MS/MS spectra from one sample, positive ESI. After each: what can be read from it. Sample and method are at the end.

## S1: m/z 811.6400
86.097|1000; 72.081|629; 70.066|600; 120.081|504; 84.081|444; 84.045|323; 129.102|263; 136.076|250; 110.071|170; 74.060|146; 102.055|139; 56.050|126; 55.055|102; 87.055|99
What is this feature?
Low-mass fragments fit 136.076 C8H10NO+, 129.102 C6H13N2O+, 120.081 C8H10N+, 110.071 C5H8N3+, 102.055 C4H8NO2+, 87.055 C3H7N2O+, 86.097 C5H12N+, 84.081 C5H10N+, 84.045 C4H6NO+, 74.060 C3H8NO+, 72.081 C4H10N+, 70.066 C4H8N+, 56.050 C3H6N+, 55.055 C4H7+. Often a marker: 136.076 (tyrosine immonium), 120.081 (phenylalanine immonium), 110.071 (histidine immonium); isomers are possible. No formula scored well. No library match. tR 5.0 min.

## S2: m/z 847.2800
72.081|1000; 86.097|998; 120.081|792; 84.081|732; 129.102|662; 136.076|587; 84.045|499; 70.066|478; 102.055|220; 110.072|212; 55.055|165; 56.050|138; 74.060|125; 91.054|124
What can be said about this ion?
Low-mass fragments fit 136.076 C8H10NO+, 129.102 C6H13N2O+, 120.081 C8H10N+, 110.072 C5H8N3+, 102.055 C4H8NO2+, 91.054 C7H7+, 86.097 C5H12N+, 84.081 C5H10N+, 84.045 C4H6NO+, 74.060 C3H8NO+, 72.081 C4H10N+, 70.066 C4H8N+, 56.050 C3H6N+, 55.055 C4H7+. Often a marker: 136.076 (tyrosine immonium), 120.081 (phenylalanine immonium), 110.072 (histidine immonium); isomers are possible. No formula scored well. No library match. tR 4.4 min.

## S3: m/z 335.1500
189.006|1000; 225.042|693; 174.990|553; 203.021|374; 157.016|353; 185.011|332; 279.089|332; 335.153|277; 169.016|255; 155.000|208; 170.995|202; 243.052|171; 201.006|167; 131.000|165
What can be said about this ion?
Probably not a sample metabolite as such: nickel adduct ion, NiC16H27N3O+. tR 7.5 min.

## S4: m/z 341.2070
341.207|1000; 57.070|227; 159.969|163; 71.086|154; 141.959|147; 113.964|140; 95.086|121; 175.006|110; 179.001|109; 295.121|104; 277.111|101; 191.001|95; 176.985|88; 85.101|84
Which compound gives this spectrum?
Ion formula probably C17H29N2O5+. tR 6.7 min.

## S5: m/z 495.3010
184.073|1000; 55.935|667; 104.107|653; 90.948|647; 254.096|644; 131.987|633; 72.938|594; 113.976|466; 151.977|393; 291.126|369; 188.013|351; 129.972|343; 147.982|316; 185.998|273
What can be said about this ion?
Low-mass fragments fit 104.107 C5H14NO+. Often a marker: 104.107 (choline); isomers are possible. No formula scored well. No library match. tR 6.7 min.

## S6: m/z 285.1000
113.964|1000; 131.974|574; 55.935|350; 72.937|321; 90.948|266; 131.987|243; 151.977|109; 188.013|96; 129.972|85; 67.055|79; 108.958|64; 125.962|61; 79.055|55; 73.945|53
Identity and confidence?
Reads as inorganic or metal-containing ion. tR 5.9 min.

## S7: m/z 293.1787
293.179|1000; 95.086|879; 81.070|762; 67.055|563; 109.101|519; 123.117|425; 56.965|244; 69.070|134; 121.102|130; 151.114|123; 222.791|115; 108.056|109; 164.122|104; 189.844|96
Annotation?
Low-mass fragments fit 123.117 C9H15+, 121.102 C9H13+, 109.101 C8H13+, 95.086 C7H11+, 81.070 C6H9+, 69.070 C5H9+, 67.055 C5H7+. Candidate ion formulas, none certain: C15H25N4S+ (78% of fragment height); C14H29O4S+ (68% of fragment height). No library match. tR 7.1 min.

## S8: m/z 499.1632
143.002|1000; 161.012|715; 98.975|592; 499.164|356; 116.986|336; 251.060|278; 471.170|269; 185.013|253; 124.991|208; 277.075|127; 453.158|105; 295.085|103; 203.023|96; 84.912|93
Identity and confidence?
Precursor loses CO to 471.170, CH2O2 to 453.158. No formula scored well. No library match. tR 5.5 min.

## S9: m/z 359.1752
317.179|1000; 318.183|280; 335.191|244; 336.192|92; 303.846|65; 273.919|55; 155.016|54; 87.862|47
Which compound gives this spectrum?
Candidate ion formulas, none certain: C23H23N2O2+ (31% of fragment height). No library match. tR 7.5 min.

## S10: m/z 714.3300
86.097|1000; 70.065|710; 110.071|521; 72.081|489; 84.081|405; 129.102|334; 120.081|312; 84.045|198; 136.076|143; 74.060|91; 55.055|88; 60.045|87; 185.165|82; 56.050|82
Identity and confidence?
Low-mass fragments fit 136.076 C8H10NO+, 129.102 C6H13N2O+, 120.081 C8H10N+, 110.071 C5H8N3+, 86.097 C5H12N+, 84.081 C5H10N+, 84.045 C4H6NO+, 74.060 C3H8NO+, 72.081 C4H10N+, 70.065 C4H8N+, 60.045 C2H6NO+, 56.050 C3H6N+, 55.055 C4H7+. Often a marker: 120.081 (phenylalanine immonium), 110.071 (histidine immonium), 86.097 (leucine or isoleucine immonium); isomers are possible. No formula scored well. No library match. tR 4.5 min.

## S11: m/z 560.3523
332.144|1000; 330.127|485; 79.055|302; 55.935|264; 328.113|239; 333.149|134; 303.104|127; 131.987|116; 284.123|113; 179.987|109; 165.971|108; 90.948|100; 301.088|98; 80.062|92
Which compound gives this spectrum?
Low-mass fragments fit 79.055 C6H7+. No formula scored well. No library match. tR 7.5 min.

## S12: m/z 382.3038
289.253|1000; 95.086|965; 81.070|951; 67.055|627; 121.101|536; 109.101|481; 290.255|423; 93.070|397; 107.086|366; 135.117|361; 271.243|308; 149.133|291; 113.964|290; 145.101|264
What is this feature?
Ion formula probably C23H41O4+. The selected precursor is its M+1 isotope peak. tR 7.6 min.

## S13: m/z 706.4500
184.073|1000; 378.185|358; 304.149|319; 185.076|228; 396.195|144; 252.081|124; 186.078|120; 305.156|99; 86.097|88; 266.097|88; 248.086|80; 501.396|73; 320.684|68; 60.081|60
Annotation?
Low-mass fragments fit 86.097 C5H12N+, 60.081 C3H10N+. No formula scored well. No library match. tR 7.1 min.

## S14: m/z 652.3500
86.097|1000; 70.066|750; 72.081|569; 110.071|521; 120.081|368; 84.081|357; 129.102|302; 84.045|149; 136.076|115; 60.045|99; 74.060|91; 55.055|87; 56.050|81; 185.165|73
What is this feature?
Low-mass fragments fit 136.076 C8H10NO+, 129.102 C6H13N2O+, 120.081 C8H10N+, 110.071 C5H8N3+, 86.097 C5H12N+, 84.081 C5H10N+, 84.045 C4H6NO+, 74.060 C3H8NO+, 72.081 C4H10N+, 70.066 C4H8N+, 60.045 C2H6NO+, 56.050 C3H6N+, 55.055 C4H7+. Often a marker: 120.081 (phenylalanine immonium), 110.071 (histidine immonium), 86.097 (leucine or isoleucine immonium); isomers are possible. No formula scored well. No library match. tR 4.5 min.

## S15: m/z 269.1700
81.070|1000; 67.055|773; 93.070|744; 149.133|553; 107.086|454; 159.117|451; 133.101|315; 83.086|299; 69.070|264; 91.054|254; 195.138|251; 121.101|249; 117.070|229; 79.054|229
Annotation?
Low-mass fragments fit 149.133 C11H17+, 133.101 C10H13+, 121.101 C9H13+, 107.086 C8H11+, 93.070 C7H9+, 91.054 C7H7+, 83.086 C6H11+, 81.070 C6H9+, 79.054 C6H7+, 69.070 C5H9+, 67.055 C5H7+. Often a marker: 91.054 (benzyl or tropylium); isomers are possible. No formula scored well. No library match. tR 4.2 min.

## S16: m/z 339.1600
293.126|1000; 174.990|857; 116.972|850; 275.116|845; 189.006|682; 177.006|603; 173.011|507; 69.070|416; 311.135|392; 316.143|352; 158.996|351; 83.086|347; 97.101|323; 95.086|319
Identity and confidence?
Low-mass fragments fit 97.101 C7H13+, 95.086 C7H11+, 83.086 C6H11+, 69.070 C5H9+. No formula scored well. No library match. tR 6.7 min.

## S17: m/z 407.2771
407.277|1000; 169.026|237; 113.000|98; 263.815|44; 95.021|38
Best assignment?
Ion formula probably C22H40NaO5+. This ion alone may not settle the call. tR 7.6 min.

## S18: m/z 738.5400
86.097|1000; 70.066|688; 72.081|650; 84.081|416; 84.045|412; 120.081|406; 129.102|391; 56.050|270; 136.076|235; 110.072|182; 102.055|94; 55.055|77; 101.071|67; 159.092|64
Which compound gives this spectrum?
Low-mass fragments fit 159.092 C10H11N2+, 136.076 C8H10NO+, 129.102 C6H13N2O+, 120.081 C8H10N+, 110.072 C5H8N3+, 102.055 C4H8NO2+, 101.071 C4H9N2O+, 86.097 C5H12N+, 84.081 C5H10N+, 84.045 C4H6NO+, 72.081 C4H10N+, 70.066 C4H8N+, 56.050 C3H6N+, 55.055 C4H7+. Often a marker: 136.076 (tyrosine immonium), 120.081 (phenylalanine immonium), 110.072 (histidine immonium); isomers are possible. No formula scored well. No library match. tR 5.2 min.

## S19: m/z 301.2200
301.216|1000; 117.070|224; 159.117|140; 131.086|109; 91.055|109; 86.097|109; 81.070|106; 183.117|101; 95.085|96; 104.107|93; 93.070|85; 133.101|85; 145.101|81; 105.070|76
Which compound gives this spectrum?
Low-mass fragments fit 104.107 C5H14NO+, 95.085 C7H11+, 93.070 C7H9+, 91.055 C7H7+, 86.097 C5H12N+, 81.070 C6H9+. Often a marker: 104.107 (choline), 91.055 (benzyl or tropylium), 86.097 (leucine or isoleucine immonium); isomers are possible. No formula scored well. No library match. tR 6.2 min.

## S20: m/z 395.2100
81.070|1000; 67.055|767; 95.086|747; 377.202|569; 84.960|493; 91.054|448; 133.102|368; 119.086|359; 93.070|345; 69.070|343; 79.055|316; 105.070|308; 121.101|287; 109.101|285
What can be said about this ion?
Low-mass fragments fit 133.102 C10H13+, 121.101 C9H13+, 119.086 C9H11+, 109.101 C8H13+, 105.070 C8H9+, 95.086 C7H11+, 93.070 C7H9+, 91.054 C7H7+, 81.070 C6H9+, 79.055 C6H7+, 69.070 C5H9+, 67.055 C5H7+. Often a marker: 91.054 (benzyl or tropylium); isomers are possible. Candidate ion formulas, none certain: C19H31N4O3S+ (94% of fragment height). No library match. tR 7.3 min.

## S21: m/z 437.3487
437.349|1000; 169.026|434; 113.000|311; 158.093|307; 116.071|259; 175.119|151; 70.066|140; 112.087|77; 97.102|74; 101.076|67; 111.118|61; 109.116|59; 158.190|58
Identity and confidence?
Composition C24H45N4O3+; not identified further. Likely class: Carboxylic acids and derivatives. A better scan would help confirm this. tR 5.8 min.
Peaks:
  437.349 precursor
  175.119 C6H15N4O2+
  158.190 C10H24N+
  158.093 C6H12N3O2+
  116.071 C5H10NO2+
  112.087 C5H10N3+
  111.118 C8H15+
  97.102 C7H13+
  70.066 C4H8N+

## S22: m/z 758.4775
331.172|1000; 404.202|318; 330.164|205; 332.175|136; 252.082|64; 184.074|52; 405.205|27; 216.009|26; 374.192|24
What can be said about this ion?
Ion formula probably C32H72NO18+. This ion alone may not settle the call. tR 7.3 min.

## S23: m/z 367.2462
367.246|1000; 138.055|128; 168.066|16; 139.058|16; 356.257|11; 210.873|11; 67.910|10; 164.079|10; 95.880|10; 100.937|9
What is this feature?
Ion formula probably C21H35O5+. A better scan would help confirm this. tR 5.1 min.

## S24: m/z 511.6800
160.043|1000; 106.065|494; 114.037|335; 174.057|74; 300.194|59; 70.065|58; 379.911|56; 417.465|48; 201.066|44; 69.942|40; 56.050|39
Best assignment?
Low-mass fragments fit 106.065 C7H8N+, 70.065 C4H8N+. No formula scored well. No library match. tR 4.0 min.

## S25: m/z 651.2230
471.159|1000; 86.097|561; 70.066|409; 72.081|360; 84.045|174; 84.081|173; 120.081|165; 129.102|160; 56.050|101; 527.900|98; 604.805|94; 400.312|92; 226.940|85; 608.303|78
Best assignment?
Precursor loses C6H12O6 to 471.159. Low-mass fragments fit 129.102 C6H13N2O+, 120.081 C8H10N+, 86.097 C5H12N+, 84.081 C5H10N+, 84.045 C4H6NO+, 72.081 C4H10N+, 70.066 C4H8N+, 56.050 C3H6N+. Often a marker: 120.081 (phenylalanine immonium), 86.097 (leucine or isoleucine immonium), 84.081 (lysine or pipecolate immonium); isomers are possible. No formula scored well. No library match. tR 5.9 min.

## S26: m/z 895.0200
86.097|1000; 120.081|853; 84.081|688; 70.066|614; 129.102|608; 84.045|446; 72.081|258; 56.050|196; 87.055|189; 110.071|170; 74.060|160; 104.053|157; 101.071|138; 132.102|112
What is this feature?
Low-mass fragments fit 132.102 C6H14NO2+, 129.102 C6H13N2O+, 120.081 C8H10N+, 110.071 C5H8N3+, 101.071 C4H9N2O+, 87.055 C3H7N2O+, 86.097 C5H12N+, 84.081 C5H10N+, 84.045 C4H6NO+, 74.060 C3H8NO+, 72.081 C4H10N+, 70.066 C4H8N+, 56.050 C3H6N+. Often a marker: 120.081 (phenylalanine immonium), 110.071 (histidine immonium), 86.097 (leucine or isoleucine immonium); isomers are possible. No formula scored well. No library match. tR 4.2 min.

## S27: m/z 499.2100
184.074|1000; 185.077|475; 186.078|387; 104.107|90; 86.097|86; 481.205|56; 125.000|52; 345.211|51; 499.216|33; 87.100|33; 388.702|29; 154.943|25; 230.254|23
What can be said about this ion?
Low-mass fragments fit 104.107 C5H14NO+, 86.097 C5H12N+. No formula scored well. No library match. tR 6.1 min.

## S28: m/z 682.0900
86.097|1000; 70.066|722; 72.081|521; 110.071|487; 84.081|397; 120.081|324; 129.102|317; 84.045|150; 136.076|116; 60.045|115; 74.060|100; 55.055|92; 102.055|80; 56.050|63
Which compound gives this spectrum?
Low-mass fragments fit 136.076 C8H10NO+, 129.102 C6H13N2O+, 120.081 C8H10N+, 110.071 C5H8N3+, 102.055 C4H8NO2+, 86.097 C5H12N+, 84.081 C5H10N+, 84.045 C4H6NO+, 74.060 C3H8NO+, 72.081 C4H10N+, 70.066 C4H8N+, 60.045 C2H6NO+, 56.050 C3H6N+, 55.055 C4H7+. Often a marker: 120.081 (phenylalanine immonium), 110.071 (histidine immonium), 86.097 (leucine or isoleucine immonium); isomers are possible. No formula scored well. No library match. tR 4.5 min.

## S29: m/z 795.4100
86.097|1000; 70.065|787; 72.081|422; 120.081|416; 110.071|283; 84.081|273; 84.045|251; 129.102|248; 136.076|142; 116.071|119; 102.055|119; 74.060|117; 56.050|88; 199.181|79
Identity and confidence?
Low-mass fragments fit 136.076 C8H10NO+, 129.102 C6H13N2O+, 120.081 C8H10N+, 116.071 C5H10NO2+, 110.071 C5H8N3+, 102.055 C4H8NO2+, 86.097 C5H12N+, 84.081 C5H10N+, 84.045 C4H6NO+, 74.060 C3H8NO+, 72.081 C4H10N+, 70.065 C4H8N+, 56.050 C3H6N+. Often a marker: 120.081 (phenylalanine immonium), 110.071 (histidine immonium), 86.097 (leucine or isoleucine immonium); isomers are possible. No formula scored well. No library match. tR 4.4 min.

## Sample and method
Organism: Mus musculus
Instrument: Q Exactive
Preparation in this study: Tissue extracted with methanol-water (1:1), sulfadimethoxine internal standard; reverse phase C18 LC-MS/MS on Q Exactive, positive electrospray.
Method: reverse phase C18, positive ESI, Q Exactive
Material: ileum
Extract: methanol-water (1:1)
Project: ABX 3D Mouse Plates 1-16
Tags: 3DMouse
Accession: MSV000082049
